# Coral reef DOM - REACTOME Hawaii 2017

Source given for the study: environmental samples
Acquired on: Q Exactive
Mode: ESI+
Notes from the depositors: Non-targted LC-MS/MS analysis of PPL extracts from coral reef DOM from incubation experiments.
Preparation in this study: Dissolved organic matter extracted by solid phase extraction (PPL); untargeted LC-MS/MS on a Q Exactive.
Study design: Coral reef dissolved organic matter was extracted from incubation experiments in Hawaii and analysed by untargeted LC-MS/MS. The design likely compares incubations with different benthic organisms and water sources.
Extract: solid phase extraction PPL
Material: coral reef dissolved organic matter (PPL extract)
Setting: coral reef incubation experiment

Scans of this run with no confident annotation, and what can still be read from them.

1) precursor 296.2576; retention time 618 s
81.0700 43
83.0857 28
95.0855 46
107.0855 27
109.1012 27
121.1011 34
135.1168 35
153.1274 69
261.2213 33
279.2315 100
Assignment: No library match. No formula scored well. Small ions: 153.1274 C10H17O+, 135.1168 C10H15+, 121.1011 C9H13+, 95.0855 C7H11+, 81.0700 C6H9+.

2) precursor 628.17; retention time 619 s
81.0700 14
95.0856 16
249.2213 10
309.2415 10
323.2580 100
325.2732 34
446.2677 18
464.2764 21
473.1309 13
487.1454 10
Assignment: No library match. No formula scored well. Small ions: 95.0856 C7H11+, 81.0700 C6H9+.

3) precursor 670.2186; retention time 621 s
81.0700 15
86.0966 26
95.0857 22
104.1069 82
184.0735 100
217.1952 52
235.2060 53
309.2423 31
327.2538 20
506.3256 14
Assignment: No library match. No formula scored well. Small ions: 104.1069 C5H14NO+, 95.0857 C7H11+, 86.0966 C5H12N+, 81.0700 C6H9+. Commonly read as 104.1069 (choline), though other structures fit.

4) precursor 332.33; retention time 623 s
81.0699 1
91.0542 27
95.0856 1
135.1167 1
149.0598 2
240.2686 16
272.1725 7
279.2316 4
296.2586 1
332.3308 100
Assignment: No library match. No formula scored well. Small ions: 91.0542 C7H7+. Commonly read as 91.0542 (benzyl or tropylium), though other structures fit.

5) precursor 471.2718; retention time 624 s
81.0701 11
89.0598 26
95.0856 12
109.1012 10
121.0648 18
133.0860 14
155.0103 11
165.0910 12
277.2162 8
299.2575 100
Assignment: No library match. No formula scored well. Small ions: 133.0860 C6H13O3+, 121.0648 C8H9O+, 95.0856 C7H11+, 89.0598 C4H9O2+, 81.0701 C6H9+. Commonly read as 89.0598 (polyethylene glycol unit), though other structures fit.

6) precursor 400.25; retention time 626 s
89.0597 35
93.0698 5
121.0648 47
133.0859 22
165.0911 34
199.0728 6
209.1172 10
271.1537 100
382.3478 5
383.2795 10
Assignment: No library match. No formula scored well. Small ions: 133.0859 C6H13O3+, 121.0648 C8H9O+, 89.0597 C4H9O2+. Commonly read as 133.0859 (polyethylene glycol unit), 89.0597 (polyethylene glycol unit), though other structures fit.

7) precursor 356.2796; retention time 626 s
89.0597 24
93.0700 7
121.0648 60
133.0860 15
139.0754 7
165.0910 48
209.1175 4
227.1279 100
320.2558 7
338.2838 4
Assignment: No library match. No formula scored well. Small ions: 133.0860 C6H13O3+, 121.0648 C8H9O+, 93.0700 C7H9+, 89.0597 C4H9O2+. Commonly read as 133.0860 (polyethylene glycol unit), 89.0597 (polyethylene glycol unit), though other structures fit.

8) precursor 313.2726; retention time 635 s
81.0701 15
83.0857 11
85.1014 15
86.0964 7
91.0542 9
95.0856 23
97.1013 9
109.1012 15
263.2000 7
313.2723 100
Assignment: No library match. No formula scored well. Small ions: 109.1012 C8H13+, 95.0856 C7H11+, 85.1014 C6H13+, 83.0857 C6H11+, 81.0701 C6H9+.

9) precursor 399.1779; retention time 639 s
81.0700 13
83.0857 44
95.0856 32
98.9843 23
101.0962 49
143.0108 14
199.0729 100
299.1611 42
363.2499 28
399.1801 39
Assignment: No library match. No formula scored well. Small ions: 101.0962 C6H13O+, 95.0856 C7H11+, 83.0857 C6H11+, 81.0700 C6H9+.

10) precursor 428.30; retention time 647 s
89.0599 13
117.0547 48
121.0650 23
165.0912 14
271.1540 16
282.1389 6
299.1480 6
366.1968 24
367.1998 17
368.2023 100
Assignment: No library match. No formula scored well. Small ions: 121.0650 C8H9O+, 117.0547 C5H9O3+, 89.0599 C4H9O2+.

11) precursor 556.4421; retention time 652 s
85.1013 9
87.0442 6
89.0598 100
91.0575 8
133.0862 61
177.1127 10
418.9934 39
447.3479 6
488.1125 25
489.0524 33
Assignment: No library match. No formula scored well. Small ions: 133.0862 C6H13O3+, 89.0598 C4H9O2+, 87.0442 C4H7O2+, 85.1013 C6H13+. Commonly read as 133.0862 (polyethylene glycol unit), 89.0598 (polyethylene glycol unit), though other structures fit.

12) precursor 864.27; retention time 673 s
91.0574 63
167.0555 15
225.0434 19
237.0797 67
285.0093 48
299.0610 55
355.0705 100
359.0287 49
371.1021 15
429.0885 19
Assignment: Likely siloxane background ion.

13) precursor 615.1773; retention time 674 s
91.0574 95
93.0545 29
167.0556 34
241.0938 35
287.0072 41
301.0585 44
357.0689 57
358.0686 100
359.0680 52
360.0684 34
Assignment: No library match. No formula scored well. Small ions: 93.0545 C3H9O3+.

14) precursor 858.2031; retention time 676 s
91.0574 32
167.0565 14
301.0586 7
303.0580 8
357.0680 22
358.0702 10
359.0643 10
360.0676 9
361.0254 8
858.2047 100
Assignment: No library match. No formula scored well. Small ions: 167.0565 C6H7N4O2+.

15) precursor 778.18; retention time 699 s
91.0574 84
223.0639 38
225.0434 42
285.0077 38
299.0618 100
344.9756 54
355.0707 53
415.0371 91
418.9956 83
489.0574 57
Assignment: Likely siloxane background ion.
